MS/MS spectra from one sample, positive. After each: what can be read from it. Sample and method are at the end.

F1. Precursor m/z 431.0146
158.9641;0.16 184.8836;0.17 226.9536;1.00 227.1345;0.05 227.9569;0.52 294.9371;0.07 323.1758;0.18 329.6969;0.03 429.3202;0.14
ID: Reads as inorganic or metal-containing ion. Confidence 0.80. Retention time: 10.0 min.

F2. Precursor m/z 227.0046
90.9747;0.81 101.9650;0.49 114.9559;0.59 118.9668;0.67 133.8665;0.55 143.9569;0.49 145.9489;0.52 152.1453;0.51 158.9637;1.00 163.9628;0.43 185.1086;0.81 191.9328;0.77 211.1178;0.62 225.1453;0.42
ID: Reads as inorganic or metal-containing ion. Confidence 0.65. Retention time: 10.1 min.

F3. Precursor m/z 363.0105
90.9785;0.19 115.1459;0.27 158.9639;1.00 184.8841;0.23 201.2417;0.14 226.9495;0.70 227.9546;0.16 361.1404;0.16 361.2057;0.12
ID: Reads as inorganic or metal-containing ion. Confidence 0.65. Retention time: 10.1 min.

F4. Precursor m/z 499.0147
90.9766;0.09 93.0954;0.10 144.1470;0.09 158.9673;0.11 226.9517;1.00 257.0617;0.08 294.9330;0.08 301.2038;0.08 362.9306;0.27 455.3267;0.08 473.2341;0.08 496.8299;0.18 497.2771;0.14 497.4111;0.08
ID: Reads as inorganic or metal-containing ion. A better scan would help confirm this. Confidence 0.73. Retention time: 10.0 min.

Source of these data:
Study organism: Homo sapiens
Acquired on: maXis
Preparation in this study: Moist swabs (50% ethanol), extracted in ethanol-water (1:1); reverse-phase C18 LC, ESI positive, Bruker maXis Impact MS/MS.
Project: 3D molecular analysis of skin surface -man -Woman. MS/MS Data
